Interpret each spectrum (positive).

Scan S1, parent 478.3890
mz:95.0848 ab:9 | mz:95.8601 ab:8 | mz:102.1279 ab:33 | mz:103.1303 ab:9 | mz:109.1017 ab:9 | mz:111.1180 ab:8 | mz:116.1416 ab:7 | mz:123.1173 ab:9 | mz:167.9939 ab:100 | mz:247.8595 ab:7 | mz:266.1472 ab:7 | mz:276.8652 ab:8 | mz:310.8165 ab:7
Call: Tentative composition C29H52NO4+. A better scan would help confirm this. It comes off at 74.3 min.

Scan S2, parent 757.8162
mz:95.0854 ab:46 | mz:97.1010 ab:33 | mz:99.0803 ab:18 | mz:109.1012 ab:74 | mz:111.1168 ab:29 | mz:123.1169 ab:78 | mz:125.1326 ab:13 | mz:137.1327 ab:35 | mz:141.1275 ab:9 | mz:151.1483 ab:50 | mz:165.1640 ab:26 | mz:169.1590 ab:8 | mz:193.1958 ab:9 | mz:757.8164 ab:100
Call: Ranked ion formulas (unconfirmed): C53H105O+ 0.82. Top candidate: [M+H]+ of C53H104O. Under C53H105O+: fragment formulas: 193.1958 C14H25+, 169.1590 C11H21O+, 165.1640 C12H21+, 151.1483 C11H19+, 141.1275 C9H17O+, 137.1327 C10H17+, 125.1326 C9H17+, 123.1169 C9H15+, 111.1168 C8H15+, 109.1012 C8H13+, 99.0803 C6H11O+, 97.1010 C7H13+, 95.0854 C7H11+. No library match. It comes off at 73.8 min.

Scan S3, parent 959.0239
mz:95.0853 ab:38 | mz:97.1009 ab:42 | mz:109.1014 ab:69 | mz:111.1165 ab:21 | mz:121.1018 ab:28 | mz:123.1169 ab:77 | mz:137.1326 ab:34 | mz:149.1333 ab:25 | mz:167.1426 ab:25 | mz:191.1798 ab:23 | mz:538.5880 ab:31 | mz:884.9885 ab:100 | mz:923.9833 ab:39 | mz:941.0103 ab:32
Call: Low-mass fragments fit 149.1333 C11H17+, 137.1326 C10H17+, 123.1169 C9H15+, 121.1018 C9H13+, 111.1165 C8H15+, 109.1014 C8H13+, 97.1009 C7H13+, 95.0853 C7H11+. Formula: undetermined. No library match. It comes off at 75.1 min.

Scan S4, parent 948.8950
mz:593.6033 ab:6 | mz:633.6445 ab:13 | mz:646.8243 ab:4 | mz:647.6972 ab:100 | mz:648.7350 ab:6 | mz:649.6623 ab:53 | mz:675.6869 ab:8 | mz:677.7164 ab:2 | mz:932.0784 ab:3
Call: Tentative composition C60H118NO6+. It comes off at 73.8 min.

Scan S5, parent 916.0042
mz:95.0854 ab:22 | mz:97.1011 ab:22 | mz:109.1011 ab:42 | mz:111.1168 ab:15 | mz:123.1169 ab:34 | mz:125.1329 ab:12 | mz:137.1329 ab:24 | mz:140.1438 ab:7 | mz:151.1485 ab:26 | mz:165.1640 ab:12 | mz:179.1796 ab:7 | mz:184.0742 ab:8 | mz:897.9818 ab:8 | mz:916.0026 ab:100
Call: Low-mass fragments fit 165.1640 C12H21+, 151.1485 C11H19+, 140.1438 C9H18N+, 137.1329 C10H17+, 125.1329 C9H17+, 123.1169 C9H15+, 111.1168 C8H15+, 109.1011 C8H13+, 97.1011 C7H13+, 95.0854 C7H11+. Formula: undetermined. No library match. It comes off at 75.4 min.

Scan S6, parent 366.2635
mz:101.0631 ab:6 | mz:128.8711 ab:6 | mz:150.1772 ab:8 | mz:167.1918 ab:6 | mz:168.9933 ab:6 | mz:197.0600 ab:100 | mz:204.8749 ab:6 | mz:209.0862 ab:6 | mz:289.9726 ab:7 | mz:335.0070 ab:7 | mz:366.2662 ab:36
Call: Tentative composition C21H36NO4+. A better scan would help confirm this. It comes off at 74.8 min.

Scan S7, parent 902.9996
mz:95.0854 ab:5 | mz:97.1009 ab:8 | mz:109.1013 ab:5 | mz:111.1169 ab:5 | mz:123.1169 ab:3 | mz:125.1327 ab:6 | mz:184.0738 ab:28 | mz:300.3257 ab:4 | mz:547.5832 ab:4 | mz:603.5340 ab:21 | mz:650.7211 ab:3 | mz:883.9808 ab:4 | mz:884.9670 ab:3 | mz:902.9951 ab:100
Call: Low-mass fragments fit 125.1327 C9H17+, 123.1169 C9H15+, 111.1169 C8H15+, 109.1013 C8H13+, 97.1009 C7H13+, 95.0854 C7H11+. Formula: undetermined. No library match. It comes off at 75.2 min.

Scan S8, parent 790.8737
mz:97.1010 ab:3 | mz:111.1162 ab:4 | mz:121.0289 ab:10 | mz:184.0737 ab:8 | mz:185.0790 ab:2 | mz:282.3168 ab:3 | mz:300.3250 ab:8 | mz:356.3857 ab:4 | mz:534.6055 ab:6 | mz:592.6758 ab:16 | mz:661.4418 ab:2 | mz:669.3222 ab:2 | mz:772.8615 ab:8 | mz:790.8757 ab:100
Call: Neutral losses: H2O to 772.8615. Low-mass fragments fit 97.1010 C7H13+. Formula: undetermined. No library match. It comes off at 74.7 min.

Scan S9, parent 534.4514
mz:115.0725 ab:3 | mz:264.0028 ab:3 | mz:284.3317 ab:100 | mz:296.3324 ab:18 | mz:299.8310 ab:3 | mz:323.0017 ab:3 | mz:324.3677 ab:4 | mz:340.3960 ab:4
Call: Tentative composition C33H60NO4+. It comes off at 75.2 min.
Annotated peaks: 296.3324 C20H42N+ | 284.3317 C19H42N+

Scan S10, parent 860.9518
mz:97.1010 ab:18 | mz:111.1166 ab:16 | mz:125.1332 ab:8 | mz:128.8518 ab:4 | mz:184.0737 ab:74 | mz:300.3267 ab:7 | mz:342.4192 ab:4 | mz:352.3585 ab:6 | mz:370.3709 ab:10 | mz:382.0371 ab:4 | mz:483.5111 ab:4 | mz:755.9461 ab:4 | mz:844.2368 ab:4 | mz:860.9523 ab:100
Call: Low-mass fragments fit 125.1332 C9H17+, 111.1166 C8H15+, 97.1010 C7H13+. Formula: undetermined. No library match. It comes off at 74.7 min.

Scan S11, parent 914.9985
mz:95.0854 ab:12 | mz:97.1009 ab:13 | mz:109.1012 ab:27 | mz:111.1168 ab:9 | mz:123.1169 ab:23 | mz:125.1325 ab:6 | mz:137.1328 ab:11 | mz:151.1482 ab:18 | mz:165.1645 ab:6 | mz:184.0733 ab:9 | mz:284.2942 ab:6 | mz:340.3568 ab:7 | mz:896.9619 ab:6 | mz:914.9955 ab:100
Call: Low-mass fragments fit 165.1645 C12H21+, 151.1482 C11H19+, 137.1328 C10H17+, 125.1325 C9H17+, 123.1169 C9H15+, 111.1168 C8H15+, 109.1012 C8H13+, 97.1009 C7H13+, 95.0854 C7H11+. Formula: undetermined. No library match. It comes off at 75.5 min.

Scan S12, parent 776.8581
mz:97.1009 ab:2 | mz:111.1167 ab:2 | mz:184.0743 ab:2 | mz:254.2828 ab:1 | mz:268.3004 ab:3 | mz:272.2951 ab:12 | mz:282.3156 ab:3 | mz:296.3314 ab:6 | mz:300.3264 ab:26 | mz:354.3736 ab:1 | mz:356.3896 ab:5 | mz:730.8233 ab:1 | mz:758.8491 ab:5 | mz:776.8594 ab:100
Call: Neutral losses: H2O to 758.8491. Low-mass fragments fit 111.1167 C8H15+, 97.1009 C7H13+. Formula: undetermined. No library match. It comes off at 74.6 min.

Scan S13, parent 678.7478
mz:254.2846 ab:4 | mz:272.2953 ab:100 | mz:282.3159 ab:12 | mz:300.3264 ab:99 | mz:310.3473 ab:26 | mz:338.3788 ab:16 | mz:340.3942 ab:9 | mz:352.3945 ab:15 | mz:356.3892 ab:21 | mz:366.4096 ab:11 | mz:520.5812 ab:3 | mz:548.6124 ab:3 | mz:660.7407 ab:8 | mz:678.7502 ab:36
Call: Ranked ion formulas (unconfirmed): C46H96NO+ 0.58. Under C46H96NO+: main product ions: 660.7407 C46H94N+, 366.4096 C25H52N+, 356.3892 C23H50NO+, 352.3945 C24H50N+, 340.3942 C23H50N+, 338.3788 C23H48N+, 310.3473 C21H44N+, 300.3264 C19H42NO+, 282.3159 C19H40N+, 272.2953 C17H38NO+. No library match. It comes off at 75.6 min.

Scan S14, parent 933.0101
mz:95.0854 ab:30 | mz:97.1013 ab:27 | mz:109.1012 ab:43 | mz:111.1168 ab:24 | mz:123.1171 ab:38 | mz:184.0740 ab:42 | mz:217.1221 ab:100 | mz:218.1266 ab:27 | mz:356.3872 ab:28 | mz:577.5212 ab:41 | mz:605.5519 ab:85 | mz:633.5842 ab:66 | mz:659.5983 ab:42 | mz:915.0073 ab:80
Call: Low-mass fragments fit 123.1171 C9H15+, 111.1168 C8H15+, 109.1012 C8H13+, 97.1013 C7H13+, 95.0854 C7H11+. Formula: undetermined. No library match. It comes off at 74.3 min.

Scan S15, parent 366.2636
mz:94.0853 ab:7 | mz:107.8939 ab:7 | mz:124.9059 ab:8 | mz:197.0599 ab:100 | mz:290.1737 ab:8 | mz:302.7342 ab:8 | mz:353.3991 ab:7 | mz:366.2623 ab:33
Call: Tentative composition C21H36NO4+. It comes off at 73.6 min.

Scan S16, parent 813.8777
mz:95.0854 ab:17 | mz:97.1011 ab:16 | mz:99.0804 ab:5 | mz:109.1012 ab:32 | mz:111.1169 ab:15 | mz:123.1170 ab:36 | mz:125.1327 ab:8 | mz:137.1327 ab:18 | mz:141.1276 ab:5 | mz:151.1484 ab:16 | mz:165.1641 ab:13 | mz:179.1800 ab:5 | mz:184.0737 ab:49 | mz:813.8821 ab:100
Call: Low-mass fragments fit 165.1641 C12H21+, 151.1484 C11H19+, 141.1276 C9H17O+, 137.1327 C10H17+, 125.1327 C9H17+, 123.1170 C9H15+, 111.1169 C8H15+, 109.1012 C8H13+, 99.0804 C6H11O+, 97.1011 C7H13+, 95.0854 C7H11+. Formula: undetermined. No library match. It comes off at 74.6 min.

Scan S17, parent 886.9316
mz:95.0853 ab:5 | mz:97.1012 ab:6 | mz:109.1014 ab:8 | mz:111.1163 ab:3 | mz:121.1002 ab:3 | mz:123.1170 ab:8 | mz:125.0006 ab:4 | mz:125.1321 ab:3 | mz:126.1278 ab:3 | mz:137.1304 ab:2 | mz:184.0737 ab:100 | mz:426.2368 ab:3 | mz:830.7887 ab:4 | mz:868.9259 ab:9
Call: Low-mass fragments fit 123.1170 C9H15+, 109.1014 C8H13+, 97.1012 C7H13+, 95.0853 C7H11+. Formula: undetermined. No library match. It comes off at 73.6 min.

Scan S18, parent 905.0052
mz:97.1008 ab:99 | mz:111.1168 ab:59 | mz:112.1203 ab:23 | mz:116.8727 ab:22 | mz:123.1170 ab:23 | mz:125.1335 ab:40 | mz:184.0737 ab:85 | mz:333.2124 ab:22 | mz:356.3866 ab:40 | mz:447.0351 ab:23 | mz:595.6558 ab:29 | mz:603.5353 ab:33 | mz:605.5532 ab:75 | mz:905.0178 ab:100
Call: Low-mass fragments fit 123.1170 C9H15+, 111.1168 C8H15+, 97.1008 C7H13+. Formula: undetermined. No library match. It comes off at 75.4 min.

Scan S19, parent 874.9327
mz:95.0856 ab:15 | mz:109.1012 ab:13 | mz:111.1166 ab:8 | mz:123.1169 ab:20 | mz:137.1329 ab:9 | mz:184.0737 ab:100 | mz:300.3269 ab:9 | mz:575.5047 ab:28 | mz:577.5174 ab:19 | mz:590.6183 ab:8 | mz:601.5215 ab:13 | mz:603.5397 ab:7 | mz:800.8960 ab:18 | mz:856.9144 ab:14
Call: Low-mass fragments fit 137.1329 C10H17+, 123.1169 C9H15+, 111.1166 C8H15+, 109.1012 C8H13+, 95.0856 C7H11+. Formula: undetermined. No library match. It comes off at 73.8 min.

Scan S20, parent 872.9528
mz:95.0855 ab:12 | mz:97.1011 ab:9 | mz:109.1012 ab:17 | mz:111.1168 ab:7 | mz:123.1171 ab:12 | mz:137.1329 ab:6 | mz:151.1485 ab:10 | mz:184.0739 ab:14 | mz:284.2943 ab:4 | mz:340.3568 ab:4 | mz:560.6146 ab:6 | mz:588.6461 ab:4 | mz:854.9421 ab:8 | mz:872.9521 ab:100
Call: Neutral losses: H2O to 854.9421. Low-mass fragments fit 151.1485 C11H19+, 137.1329 C10H17+, 123.1171 C9H15+, 111.1168 C8H15+, 109.1012 C8H13+, 97.1011 C7H13+, 95.0855 C7H11+. Formula: undetermined. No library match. It comes off at 74.9 min.

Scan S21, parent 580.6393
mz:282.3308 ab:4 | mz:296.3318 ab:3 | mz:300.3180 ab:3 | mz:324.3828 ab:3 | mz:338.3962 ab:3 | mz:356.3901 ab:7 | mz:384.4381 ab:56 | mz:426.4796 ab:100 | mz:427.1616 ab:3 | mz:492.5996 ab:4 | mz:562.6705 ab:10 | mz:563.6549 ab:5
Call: Ion formula C39H82NO+; adduct and structure open. A better scan would help confirm this. It comes off at 74.7 min.

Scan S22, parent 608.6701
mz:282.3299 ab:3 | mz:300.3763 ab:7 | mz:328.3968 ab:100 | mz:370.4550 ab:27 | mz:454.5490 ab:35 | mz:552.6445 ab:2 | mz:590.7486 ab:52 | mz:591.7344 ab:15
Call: Ion formula C41H86NO+; adduct and structure open. A better scan would help confirm this. It comes off at 74.7 min.

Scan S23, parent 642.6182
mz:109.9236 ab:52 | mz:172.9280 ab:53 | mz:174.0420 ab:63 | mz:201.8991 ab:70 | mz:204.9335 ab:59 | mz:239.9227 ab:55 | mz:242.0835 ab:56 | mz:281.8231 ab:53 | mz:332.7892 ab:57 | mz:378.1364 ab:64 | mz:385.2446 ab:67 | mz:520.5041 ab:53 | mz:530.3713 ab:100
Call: Tentative composition C43H80NO2+. It comes off at 74.3 min.

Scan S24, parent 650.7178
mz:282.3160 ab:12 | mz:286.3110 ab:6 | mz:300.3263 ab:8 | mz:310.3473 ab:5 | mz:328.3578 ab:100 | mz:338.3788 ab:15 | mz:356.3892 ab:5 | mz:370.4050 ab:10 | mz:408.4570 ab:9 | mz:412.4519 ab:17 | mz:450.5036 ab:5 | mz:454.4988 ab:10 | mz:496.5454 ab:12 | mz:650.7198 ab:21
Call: Tentative composition C44H92NO+. It comes off at 75.3 min.
Annotated peaks: 650.7198 C44H92NO+ precursor | 496.5454 C33H70NO+ | 454.4988 C30H64NO+ | 450.5036 C31H64N+ | 412.4519 C27H58NO+ | 408.4570 C28H58N+ | 370.4050 C24H52NO+ | 356.3892 C23H50NO+ | 338.3788 C23H48N+ | 328.3578 C21H46NO+ | 310.3473 C21H44N+ | 300.3263 C19H42NO+ | 286.3110 C18H40NO+ | 282.3160 C19H40N+

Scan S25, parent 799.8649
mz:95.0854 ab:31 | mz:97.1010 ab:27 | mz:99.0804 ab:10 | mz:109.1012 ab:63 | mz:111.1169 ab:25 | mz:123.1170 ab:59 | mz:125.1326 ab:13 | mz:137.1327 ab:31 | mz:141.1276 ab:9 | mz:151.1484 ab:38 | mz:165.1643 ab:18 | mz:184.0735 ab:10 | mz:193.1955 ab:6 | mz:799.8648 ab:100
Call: Low-mass fragments fit 165.1643 C12H21+, 151.1484 C11H19+, 141.1276 C9H17O+, 137.1327 C10H17+, 125.1326 C9H17+, 123.1170 C9H15+, 111.1169 C8H15+, 109.1012 C8H13+, 99.0804 C6H11O+, 97.1010 C7H13+, 95.0854 C7H11+. Formula: undetermined. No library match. It comes off at 74.5 min.

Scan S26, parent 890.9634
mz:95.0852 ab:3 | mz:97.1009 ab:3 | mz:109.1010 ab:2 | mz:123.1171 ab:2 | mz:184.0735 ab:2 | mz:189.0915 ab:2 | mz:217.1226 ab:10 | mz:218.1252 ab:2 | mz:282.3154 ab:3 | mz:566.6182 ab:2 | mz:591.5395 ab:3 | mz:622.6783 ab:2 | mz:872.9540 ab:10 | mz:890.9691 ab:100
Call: Neutral losses: H2O to 872.9540. Low-mass fragments fit 123.1171 C9H15+, 109.1010 C8H13+, 97.1009 C7H13+, 95.0852 C7H11+. Formula: undetermined. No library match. It comes off at 73.8 min.

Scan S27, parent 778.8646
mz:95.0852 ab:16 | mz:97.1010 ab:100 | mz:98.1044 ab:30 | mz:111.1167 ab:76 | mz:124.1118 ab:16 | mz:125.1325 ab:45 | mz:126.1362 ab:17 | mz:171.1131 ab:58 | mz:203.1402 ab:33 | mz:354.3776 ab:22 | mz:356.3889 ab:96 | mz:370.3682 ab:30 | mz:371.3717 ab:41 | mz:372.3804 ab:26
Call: Low-mass fragments fit 171.1131 C8H15N2O2+, 125.1325 C9H17+, 124.1118 C8H14N+, 111.1167 C8H15+, 97.1010 C7H13+, 95.0852 C7H11+. Formula: undetermined. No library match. It comes off at 73.7 min.

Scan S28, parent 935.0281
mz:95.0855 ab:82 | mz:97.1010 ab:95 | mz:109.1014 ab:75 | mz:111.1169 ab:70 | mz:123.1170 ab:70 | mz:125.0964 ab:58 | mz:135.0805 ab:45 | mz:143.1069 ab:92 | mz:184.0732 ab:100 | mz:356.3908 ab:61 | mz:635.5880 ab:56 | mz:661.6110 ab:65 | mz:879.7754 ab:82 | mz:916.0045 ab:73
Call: Low-mass fragments fit 143.1069 C8H15O2+, 135.0805 C9H11O+, 125.0964 C8H13O+, 123.1170 C9H15+, 111.1169 C8H15+, 109.1014 C8H13+, 97.1010 C7H13+, 95.0855 C7H11+. Formula: undetermined. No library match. It comes off at 74.5 min.

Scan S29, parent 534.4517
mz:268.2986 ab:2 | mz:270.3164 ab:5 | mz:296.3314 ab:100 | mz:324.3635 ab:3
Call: Tentative composition C33H60NO4+. It comes off at 74.2 min.
Annotated peaks: 296.3314 C20H42N+ | 270.3164 C18H40N+

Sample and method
Source: Homo sapiens
MS platform: LTQ Orbitrap Velos
Preparation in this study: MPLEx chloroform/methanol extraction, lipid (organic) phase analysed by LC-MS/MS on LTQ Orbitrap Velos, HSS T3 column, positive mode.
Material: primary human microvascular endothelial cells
Extract: MPLEx chloroform phase (lipids)
Time: 0 h
Method: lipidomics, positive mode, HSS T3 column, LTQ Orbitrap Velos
Treatment: mock infection
Project: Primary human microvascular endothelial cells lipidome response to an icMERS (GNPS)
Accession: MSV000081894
